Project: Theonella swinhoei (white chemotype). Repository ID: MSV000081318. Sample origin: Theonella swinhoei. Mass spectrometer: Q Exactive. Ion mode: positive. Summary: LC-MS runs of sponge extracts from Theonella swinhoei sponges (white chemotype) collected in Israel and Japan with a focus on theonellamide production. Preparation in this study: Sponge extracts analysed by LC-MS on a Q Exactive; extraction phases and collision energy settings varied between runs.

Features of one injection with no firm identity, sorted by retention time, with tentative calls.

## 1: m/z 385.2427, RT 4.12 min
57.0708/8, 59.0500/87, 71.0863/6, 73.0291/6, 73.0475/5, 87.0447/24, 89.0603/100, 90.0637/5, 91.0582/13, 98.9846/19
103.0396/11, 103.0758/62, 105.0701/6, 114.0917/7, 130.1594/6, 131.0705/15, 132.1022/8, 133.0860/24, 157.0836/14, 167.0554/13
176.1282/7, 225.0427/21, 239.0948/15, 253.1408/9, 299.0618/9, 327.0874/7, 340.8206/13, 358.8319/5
Fragments with one fitting formula: 132.1022 C6H14NO2+, 131.0705 C6H11O3+, 130.1594 C8H20N+, 114.0917 C6H12NO+, 105.0701 C8H9+, 103.0758 C5H11O2+, 103.0396 C4H7O3+, 89.0603 C4H9O2+, 87.0447 C4H7O2+, 73.0291 C3H5O2+, 71.0863 C5H11+, 59.0500 C3H7O+. Commonly read as 89.0603 (polyethylene glycol unit), though other structures fit. No formula scored well. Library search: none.

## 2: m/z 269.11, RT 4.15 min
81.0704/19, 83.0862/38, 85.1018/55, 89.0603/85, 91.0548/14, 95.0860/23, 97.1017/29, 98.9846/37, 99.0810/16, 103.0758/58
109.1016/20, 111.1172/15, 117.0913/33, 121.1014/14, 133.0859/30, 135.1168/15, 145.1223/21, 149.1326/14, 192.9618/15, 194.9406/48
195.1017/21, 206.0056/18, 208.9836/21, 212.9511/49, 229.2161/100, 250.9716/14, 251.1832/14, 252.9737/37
Fragments with one fitting formula: 117.0913 C6H13O2+, 103.0758 C5H11O2+, 99.0810 C6H11O+, 91.0548 C7H7+, 89.0603 C4H9O2+, 85.1018 C6H13+, 83.0862 C6H11+, 81.0704 C6H9+. Commonly read as 89.0603 (polyethylene glycol unit), though other structures fit. No formula scored well. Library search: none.

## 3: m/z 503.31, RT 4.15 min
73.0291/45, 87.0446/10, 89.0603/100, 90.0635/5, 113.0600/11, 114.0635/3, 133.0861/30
Fragments with one fitting formula: 133.0861 C6H13O3+, 113.0600 C6H9O2+, 89.0603 C4H9O2+, 87.0446 C4H7O2+, 73.0291 C3H5O2+. Commonly read as 133.0861 (polyethylene glycol unit), 89.0603 (polyethylene glycol unit), though other structures fit. No formula scored well. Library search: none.

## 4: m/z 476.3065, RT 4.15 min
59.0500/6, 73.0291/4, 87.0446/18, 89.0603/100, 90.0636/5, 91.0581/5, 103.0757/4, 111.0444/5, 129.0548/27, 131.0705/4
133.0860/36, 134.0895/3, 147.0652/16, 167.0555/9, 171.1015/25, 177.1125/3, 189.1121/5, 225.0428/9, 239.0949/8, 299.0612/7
Fragments with one fitting formula: 129.0548 C6H9O3+, 111.0444 C6H7O2+, 89.0603 C4H9O2+, 87.0446 C4H7O2+, 59.0500 C3H7O+. Commonly read as 89.0603 (polyethylene glycol unit), though other structures fit. No formula scored well. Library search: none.

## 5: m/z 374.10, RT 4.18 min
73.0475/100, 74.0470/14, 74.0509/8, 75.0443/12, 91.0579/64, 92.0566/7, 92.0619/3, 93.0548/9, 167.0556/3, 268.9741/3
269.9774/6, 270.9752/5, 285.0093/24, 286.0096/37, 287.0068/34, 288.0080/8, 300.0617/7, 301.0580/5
Reads as metal adduct ion. Confidence 0.53.

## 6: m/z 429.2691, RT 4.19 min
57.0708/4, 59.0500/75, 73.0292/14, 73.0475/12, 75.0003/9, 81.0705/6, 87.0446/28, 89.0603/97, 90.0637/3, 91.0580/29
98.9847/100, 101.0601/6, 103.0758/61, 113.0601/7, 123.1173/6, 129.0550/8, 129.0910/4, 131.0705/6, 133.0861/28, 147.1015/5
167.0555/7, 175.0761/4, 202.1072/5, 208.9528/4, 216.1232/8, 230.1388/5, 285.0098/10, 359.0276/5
Fragments with one fitting formula: 131.0705 C6H11O3+, 129.0550 C6H9O3+, 123.1173 C9H15+, 113.0601 C6H9O2+, 103.0758 C5H11O2+, 101.0601 C5H9O2+, 89.0603 C4H9O2+, 87.0446 C4H7O2+, 81.0705 C6H9+, 73.0292 C3H5O2+, 59.0500 C3H7O+. Commonly read as 89.0603 (polyethylene glycol unit), though other structures fit. No formula scored well. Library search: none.

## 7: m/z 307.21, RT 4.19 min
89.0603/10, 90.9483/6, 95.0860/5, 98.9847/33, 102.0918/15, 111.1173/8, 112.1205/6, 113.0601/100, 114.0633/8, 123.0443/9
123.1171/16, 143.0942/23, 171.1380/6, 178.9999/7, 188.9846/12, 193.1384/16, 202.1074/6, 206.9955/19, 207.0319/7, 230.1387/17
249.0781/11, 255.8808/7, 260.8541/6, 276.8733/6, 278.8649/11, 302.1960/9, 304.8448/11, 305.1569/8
Fragments with one fitting formula: 123.1171 C9H15+, 111.1173 C8H15+, 102.0918 C5H12NO+, 95.0860 C7H11+, 89.0603 C4H9O2+. No formula scored well. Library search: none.

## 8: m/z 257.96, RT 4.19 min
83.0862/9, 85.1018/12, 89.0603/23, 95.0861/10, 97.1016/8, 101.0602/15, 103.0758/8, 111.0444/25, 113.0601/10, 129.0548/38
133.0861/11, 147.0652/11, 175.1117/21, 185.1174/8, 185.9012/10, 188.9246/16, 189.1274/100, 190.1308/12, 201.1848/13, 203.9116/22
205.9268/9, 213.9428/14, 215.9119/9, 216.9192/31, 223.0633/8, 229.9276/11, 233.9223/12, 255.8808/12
No formula scored well. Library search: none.

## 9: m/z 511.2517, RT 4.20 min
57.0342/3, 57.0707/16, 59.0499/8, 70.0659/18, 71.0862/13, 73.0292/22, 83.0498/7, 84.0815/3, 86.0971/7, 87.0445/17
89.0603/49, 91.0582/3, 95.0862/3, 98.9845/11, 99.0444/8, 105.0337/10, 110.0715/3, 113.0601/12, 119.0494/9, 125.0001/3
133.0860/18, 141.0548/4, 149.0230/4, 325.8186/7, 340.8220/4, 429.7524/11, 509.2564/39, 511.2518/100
Fragments with one fitting formula: 113.0601 C6H9O2+, 110.0715 C5H8N3+, 99.0444 C5H7O2+, 95.0862 C7H11+, 89.0603 C4H9O2+, 87.0445 C4H7O2+, 86.0971 C5H12N+, 84.0815 C5H10N+, 83.0498 C5H7O+, 73.0292 C3H5O2+, 71.0862 C5H11+, 70.0659 C4H8N+, 59.0499 C3H7O+, 57.0707 C4H9+, 57.0342 C3H5O+. Commonly read as 89.0603 (polyethylene glycol unit), 86.0971 (leucine or isoleucine immonium), 70.0659 (proline immonium), though other structures fit. No formula scored well. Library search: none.

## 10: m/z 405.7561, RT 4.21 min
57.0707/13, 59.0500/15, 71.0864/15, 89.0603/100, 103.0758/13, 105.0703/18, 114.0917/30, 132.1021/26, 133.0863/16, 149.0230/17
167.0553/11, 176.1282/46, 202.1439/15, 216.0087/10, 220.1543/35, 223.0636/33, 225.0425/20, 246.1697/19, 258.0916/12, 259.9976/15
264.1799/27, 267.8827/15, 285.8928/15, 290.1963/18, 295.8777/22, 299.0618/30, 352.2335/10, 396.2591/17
Fragments with one fitting formula: 133.0863 C6H13O3+, 132.1021 C6H14NO2+, 114.0917 C6H12NO+, 105.0703 C8H9+, 103.0758 C5H11O2+, 89.0603 C4H9O2+, 71.0864 C5H11+. Commonly read as 133.0863 (polyethylene glycol unit), 89.0603 (polyethylene glycol unit), though other structures fit. No formula scored well. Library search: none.

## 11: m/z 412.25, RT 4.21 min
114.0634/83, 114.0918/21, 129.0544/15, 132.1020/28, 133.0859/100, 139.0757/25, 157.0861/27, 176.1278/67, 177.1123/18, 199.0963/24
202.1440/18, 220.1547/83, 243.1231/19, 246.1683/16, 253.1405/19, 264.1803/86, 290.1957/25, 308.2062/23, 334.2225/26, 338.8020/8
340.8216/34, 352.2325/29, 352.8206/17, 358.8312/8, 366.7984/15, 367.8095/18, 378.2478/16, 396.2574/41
Fragments with one fitting formula: 114.0918 C6H12NO+. No formula scored well. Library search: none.

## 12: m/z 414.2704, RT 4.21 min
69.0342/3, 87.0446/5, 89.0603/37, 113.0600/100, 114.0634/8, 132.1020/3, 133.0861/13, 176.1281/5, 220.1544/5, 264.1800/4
Fragments with one fitting formula: 133.0861 C6H13O3+, 113.0600 C6H9O2+, 89.0603 C4H9O2+. Commonly read as 89.0603 (polyethylene glycol unit), though other structures fit. No formula scored well. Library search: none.

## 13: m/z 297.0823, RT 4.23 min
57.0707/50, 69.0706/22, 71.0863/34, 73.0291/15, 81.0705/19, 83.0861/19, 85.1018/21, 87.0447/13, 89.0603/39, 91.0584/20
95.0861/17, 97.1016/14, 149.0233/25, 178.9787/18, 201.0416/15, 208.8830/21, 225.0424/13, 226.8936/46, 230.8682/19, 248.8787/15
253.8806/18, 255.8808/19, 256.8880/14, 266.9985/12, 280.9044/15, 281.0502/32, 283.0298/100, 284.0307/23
Fragments with one fitting formula: 95.0861 C7H11+, 89.0603 C4H9O2+, 87.0447 C4H7O2+, 85.1018 C6H13+, 83.0861 C6H11+, 81.0705 C6H9+, 73.0291 C3H5O2+, 71.0863 C5H11+, 69.0706 C5H9+, 57.0707 C4H9+. Commonly read as 89.0603 (polyethylene glycol unit), though other structures fit. No formula scored well. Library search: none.

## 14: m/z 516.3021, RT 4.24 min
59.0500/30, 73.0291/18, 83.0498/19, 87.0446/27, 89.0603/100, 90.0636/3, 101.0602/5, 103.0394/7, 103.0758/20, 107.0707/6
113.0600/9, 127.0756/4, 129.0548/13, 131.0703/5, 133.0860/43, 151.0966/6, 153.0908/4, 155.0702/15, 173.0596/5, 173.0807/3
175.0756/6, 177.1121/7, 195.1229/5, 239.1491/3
Fragments with one fitting formula: 129.0548 C6H9O3+, 113.0600 C6H9O2+, 107.0707 C4H11O3+, 103.0758 C5H11O2+, 103.0394 C4H7O3+, 101.0602 C5H9O2+, 89.0603 C4H9O2+, 87.0446 C4H7O2+, 83.0498 C5H7O+, 73.0291 C3H5O2+, 59.0500 C3H7O+. Commonly read as 89.0603 (polyethylene glycol unit), though other structures fit. No formula scored well. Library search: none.

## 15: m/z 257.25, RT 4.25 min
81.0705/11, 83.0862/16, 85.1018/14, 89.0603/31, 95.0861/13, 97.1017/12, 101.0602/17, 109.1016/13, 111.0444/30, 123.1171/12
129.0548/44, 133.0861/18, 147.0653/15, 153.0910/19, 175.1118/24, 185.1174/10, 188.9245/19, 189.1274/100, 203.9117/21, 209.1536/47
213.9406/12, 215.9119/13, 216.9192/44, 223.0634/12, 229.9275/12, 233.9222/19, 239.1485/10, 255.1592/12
Fragments with one fitting formula: 97.1017 C7H13+, 89.0603 C4H9O2+, 85.1018 C6H13+, 83.0862 C6H11+. Commonly read as 89.0603 (polyethylene glycol unit), though other structures fit. No formula scored well. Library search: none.
